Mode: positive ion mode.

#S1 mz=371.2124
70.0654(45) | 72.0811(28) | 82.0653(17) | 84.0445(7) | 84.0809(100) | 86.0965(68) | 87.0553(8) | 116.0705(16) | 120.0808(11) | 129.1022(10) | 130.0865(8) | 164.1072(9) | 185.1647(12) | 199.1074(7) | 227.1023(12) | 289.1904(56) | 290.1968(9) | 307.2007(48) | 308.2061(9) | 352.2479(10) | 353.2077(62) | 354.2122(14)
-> Small ions: 120.0808 C8H10N+, 116.0705 C5H10NO2+, 87.0553 C3H7N2O+, 86.0965 C5H12N+, 84.0809 C5H10N+, 84.0445 C4H6NO+, 82.0653 C5H8N+, 72.0811 C4H10N+, 70.0654 C4H8N+. It comes off at 2.4 min.

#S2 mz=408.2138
70.0654(13) (C4H8N+) | 72.0810(14) (C4H10N+) | 84.0446(7) (C4H6NO+) | 84.0809(9) (C5H10N+) | 86.0965(100) (C5H12N+) | 87.0998(4) | 102.0550(6) (C4H8NO2+) | 116.0708(5) (C5H10NO2+) | 120.0808(19) (C8H10N+) | 129.1022(5) (C6H13N2O+) | 132.1020(4) (C6H14NO2+) | 140.1069(12) (C8H14NO+) | 157.1338(5) (C8H17N2O+) | 166.0863(17) (C9H12NO2+) | 197.1286(5) (C10H17N2O2+) | 215.1392(31) (C10H19N2O3+) | 231.1129(7) (C13H15N2O2+) | 243.1339(23) (C11H19N2O4+) | 277.1180(12) (C14H17N2O4+) | 293.0797(5)
-> Tentatively Ile-Glu-Phe, CCC(C)C(N)C(=O)NC(CCC(=O)O)C(=O)NC(Cc1ccccc1)C(=O)O or a related isomer (C20H29N3O6, [M+H]+). It comes off at 2.4 min.
Ranked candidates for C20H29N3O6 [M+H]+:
- 0.34 Ile-Glu-Phe, CCC(C)C(N)C(=O)NC(CCC(=O)O)C(=O)NC(Cc1ccccc1)C(=O)O
- 0.09 Leu-Glu-Phe, CC(C)CC(N)C(=O)NC(CCC(=O)O)C(=O)NC(Cc1ccccc1)C(=O)O
- 0.04 Glu-Ile-Phe, CCC(C)C(NC(=O)C(N)CCC(=O)O)C(=O)NC(Cc1ccccc1)C(=O)O
- 0.53 something else

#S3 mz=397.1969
70.0655(74) (C4H8N+) | 72.0811(100) (C4H10N+) | 84.0447(16) (C4H6NO+) | 84.0809(55) (C5H10N+) | 86.0966(94) (C5H12N+) | 89.1074(25) (C4H13N2+) | 104.0529(14) | 110.0712(27) | 116.0705(32) (C5H10NO2+) | 120.0808(46) (C8H10N+) | 129.1021(22) (C6H13N2O+) | 130.0862(11) (C6H12NO2+) | 136.0757(13) (C8H10NO+) | 150.0915(45) (C9H12NO+) | 152.1074(15) (C9H14NO+) | 155.1177(15) (C8H15N2O+) | 166.0865(17) (C9H12NO2+) | 168.1019(12) (C9H14NO2+) | 186.1124(38) (C9H16NO3+) | 343.1654(71) (C19H23N2O4+) | 344.1679(17) | 379.2957(16)
-> Likely formula C19H28N2O7 ([M+H]+, ion C19H29N2O7+). It comes off at 2.4 min.

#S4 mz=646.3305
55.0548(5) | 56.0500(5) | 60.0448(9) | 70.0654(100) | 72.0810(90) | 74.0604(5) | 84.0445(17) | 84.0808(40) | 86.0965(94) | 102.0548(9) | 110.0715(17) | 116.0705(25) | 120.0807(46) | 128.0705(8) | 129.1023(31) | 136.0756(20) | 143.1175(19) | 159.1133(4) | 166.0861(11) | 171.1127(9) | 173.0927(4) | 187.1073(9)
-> Small ions: 120.0807 C8H10N+, 116.0705 C5H10NO2+, 102.0548 C4H8NO2+, 86.0965 C5H12N+, 84.0808 C5H10N+, 84.0445 C4H6NO+, 72.0810 C4H10N+, 70.0654 C4H8N+, 60.0448 C2H6NO+, 56.0500 C3H6N+, 55.0548 C4H7+. It comes off at 2.4 min.

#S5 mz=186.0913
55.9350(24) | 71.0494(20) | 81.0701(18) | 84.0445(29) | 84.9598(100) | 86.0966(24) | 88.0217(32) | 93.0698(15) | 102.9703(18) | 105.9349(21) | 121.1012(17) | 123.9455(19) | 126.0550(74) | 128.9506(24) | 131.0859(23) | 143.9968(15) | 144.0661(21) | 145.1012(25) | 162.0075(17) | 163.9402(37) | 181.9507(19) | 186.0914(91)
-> Small ions: 131.0859 C10H11+, 93.0698 C7H9+. It comes off at 2.4 min.

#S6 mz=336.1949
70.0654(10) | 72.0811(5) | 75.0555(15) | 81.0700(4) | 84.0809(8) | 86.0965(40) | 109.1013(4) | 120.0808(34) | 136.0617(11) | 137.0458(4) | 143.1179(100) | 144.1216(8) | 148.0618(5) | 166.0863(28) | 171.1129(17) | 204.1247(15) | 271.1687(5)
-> Small ions: 120.0808 C8H10N+, 86.0965 C5H12N+, 84.0809 C5H10N+, 75.0555 C2H7N2O+, 70.0654 C4H8N+. It comes off at 2.5 min.

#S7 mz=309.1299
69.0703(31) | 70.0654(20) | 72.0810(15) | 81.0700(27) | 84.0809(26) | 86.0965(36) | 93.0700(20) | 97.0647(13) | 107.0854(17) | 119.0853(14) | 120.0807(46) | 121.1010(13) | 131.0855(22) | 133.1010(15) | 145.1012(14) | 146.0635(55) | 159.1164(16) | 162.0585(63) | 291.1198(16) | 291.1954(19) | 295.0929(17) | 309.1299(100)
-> Mass differences fit H2O to 291.1198. Small ions: 159.1164 C12H15+, 145.1012 C11H13+, 133.1010 C10H13+, 131.0855 C10H11+, 120.0807 C8H10N+, 119.0853 C9H11+, 107.0854 C8H11+, 93.0700 C7H9+, 86.0965 C5H12N+, 84.0809 C5H10N+, 81.0700 C6H9+, 72.0810 C4H10N+, 70.0654 C4H8N+, 69.0703 C5H9+. Formula candidates: C12H25N2O3S2+ (91% of fragment height). It comes off at 2.5 min.

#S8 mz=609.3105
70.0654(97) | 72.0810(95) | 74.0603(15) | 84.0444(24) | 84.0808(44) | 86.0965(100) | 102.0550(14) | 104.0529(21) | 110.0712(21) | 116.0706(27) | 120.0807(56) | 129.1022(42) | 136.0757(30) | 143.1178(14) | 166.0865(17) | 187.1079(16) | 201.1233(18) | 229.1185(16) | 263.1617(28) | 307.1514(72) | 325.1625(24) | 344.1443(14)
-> Small ions: 120.0807 C8H10N+, 116.0706 C5H10NO2+, 102.0550 C4H8NO2+, 86.0965 C5H12N+, 84.0808 C5H10N+, 84.0444 C4H6NO+, 74.0603 C3H8NO+, 72.0810 C4H10N+, 70.0654 C4H8N+. It comes off at 2.5 min.

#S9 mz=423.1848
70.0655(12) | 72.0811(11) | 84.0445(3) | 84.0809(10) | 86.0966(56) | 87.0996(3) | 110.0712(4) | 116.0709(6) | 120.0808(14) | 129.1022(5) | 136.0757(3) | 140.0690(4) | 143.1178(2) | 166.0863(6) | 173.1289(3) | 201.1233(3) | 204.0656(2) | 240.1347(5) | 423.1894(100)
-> Small ions: 120.0808 C8H10N+, 116.0709 C5H10NO2+, 86.0966 C5H12N+, 84.0809 C5H10N+, 72.0811 C4H10N+, 70.0655 C4H8N+. It comes off at 2.5 min.

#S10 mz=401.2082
70.0655(24) (C4H8N+) | 72.0811(100) (C4H10N+) | 84.0809(17) (C5H10N+) | 86.0965(65) (C5H12N+) | 107.0491(25) (C7H7O+) | 116.0708(11) (C5H10NO2+) | 120.0808(10) (C8H10N+) | 123.0440(18) (C7H7O2+) | 129.1023(10) (C6H13N2O+) | 130.0499(33) (C5H8NO3+) | 143.1183(8) (C7H15N2O+) | 149.0600(11) (C9H9O2+) | 165.0547(14) (C9H9O3+) | 220.1335(80) (C13H18NO2+) | 221.1365(12) | 236.1282(79) (C13H18NO3+) | 237.1318(11) | 237.1598(57) (C13H21N2O2+) | 238.1629(12) | 253.1544(58) (C13H21N2O3+) | 254.1578(8) | 401.2093(59) (C22H29N2O5+ (precursor))
-> Likely formula C22H28N2O5 ([M+H]+, ion C22H29N2O5+). This scan alone may not settle the call. It comes off at 2.5 min.
Ranked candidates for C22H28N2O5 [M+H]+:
- 0.18 O=C(CCc1ccc(O)cc1)NCCCCNC(=O)CCc1ccc(O)c(O)c1 (in silico)
- 0.82 something else

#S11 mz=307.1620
70.0654(4) (C4H8N+) | 81.0702(4) (C6H9+) | 84.0809(14) (C5H10N+) | 86.0965(41) (C5H12N+) | 116.0705(4) (C5H10NO2+) | 120.0809(20) (C8H10N+) | 126.0914(6) (C7H12NO+) | 129.1022(17) (C6H13N2O+) | 136.0757(11) (C8H10NO+) | 138.0913(37) (C8H12NO+) | 152.0706(18) (C8H10NO2+) | 164.0707(100) (C9H10NO2+) | 165.0742(9) | 166.0861(5) (C9H12NO2+) | 170.0809(5) (C8H12NO3+) | 182.0811(26) (C9H12NO3+) | 186.1237(6)
-> Ion formula probably C16H23N2O4+. It comes off at 2.5 min.

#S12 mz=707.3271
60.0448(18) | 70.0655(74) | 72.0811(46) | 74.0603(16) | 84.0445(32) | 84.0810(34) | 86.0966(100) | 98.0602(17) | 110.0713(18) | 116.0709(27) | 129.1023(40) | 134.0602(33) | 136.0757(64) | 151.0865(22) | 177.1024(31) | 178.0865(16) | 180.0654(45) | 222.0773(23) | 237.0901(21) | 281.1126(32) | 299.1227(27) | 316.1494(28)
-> Small ions: 116.0709 C5H10NO2+, 86.0966 C5H12N+, 84.0810 C5H10N+, 84.0445 C4H6NO+, 74.0603 C3H8NO+, 72.0811 C4H10N+, 70.0655 C4H8N+, 60.0448 C2H6NO+. It comes off at 2.5 min.

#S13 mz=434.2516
70.0654(52) (C4H8N+) | 72.0811(56) (C4H10N+) | 84.0445(19) (C4H6NO+) | 84.0809(34) (C5H10N+) | 86.0965(100) (C5H12N+) | 88.0394(82) (C3H6NO2+) | 110.0714(11) (C5H8N3+) | 116.0708(23) (C5H10NO2+) | 120.0809(31) (C8H10N+) | 126.0549(28) (C6H8NO2+) | 129.1022(19) (C6H13N2O+) | 130.0863(7) (C6H12NO2+) | 136.0759(8) (C8H10NO+) | 148.1121(7) (C10H14N+) | 166.0856(10) (C9H12NO2+) | 173.1286(17) (C8H17N2O2+) | 185.1648(29) (C10H21N2O+) | 213.1600(13) (C11H21N2O2+) | 231.1703(19) (C11H23N2O3+) | 271.0595(12) | 311.2043(19) | 329.2133(16)
-> Likely formula C19H35N3O8 ([M+H]+, ion C19H36N3O8+). This scan alone may not settle the call. It comes off at 2.6 min.

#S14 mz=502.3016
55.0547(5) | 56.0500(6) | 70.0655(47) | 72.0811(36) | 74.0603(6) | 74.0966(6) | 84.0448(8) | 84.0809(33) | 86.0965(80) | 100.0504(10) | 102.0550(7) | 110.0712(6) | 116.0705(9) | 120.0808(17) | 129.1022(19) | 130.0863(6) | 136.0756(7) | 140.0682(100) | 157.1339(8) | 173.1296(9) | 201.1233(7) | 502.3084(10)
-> Small ions: 120.0808 C8H10N+, 116.0705 C5H10NO2+, 102.0550 C4H8NO2+, 86.0965 C5H12N+, 84.0809 C5H10N+, 84.0448 C4H6NO+, 74.0966 C4H12N+, 74.0603 C3H8NO+, 72.0811 C4H10N+, 70.0655 C4H8N+, 56.0500 C3H6N+, 55.0547 C4H7+. It comes off at 2.6 min.

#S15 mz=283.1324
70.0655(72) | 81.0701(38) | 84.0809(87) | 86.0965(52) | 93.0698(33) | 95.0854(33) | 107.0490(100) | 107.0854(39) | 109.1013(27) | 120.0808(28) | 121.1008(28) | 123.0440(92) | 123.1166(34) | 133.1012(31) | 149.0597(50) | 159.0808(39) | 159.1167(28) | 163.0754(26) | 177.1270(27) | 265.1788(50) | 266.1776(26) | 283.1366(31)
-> Small ions: 159.1167 C12H15+, 133.1012 C10H13+, 120.0808 C8H10N+, 109.1013 C8H13+, 107.0854 C8H11+, 95.0854 C7H11+, 93.0698 C7H9+, 86.0965 C5H12N+, 84.0809 C5H10N+, 81.0701 C6H9+, 70.0655 C4H8N+. It comes off at 2.6 min.

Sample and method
Organism: Mus musculus
MS platform: Q Exactive
Preparation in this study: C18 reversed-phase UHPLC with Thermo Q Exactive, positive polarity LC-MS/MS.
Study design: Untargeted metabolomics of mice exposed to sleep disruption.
Strain: C57BL/6N
Treatment: sleep disruption (group not specified)
Method: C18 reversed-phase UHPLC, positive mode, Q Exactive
Project: ONR MouseStudy
Keywords: Sleep disruption
MassIVE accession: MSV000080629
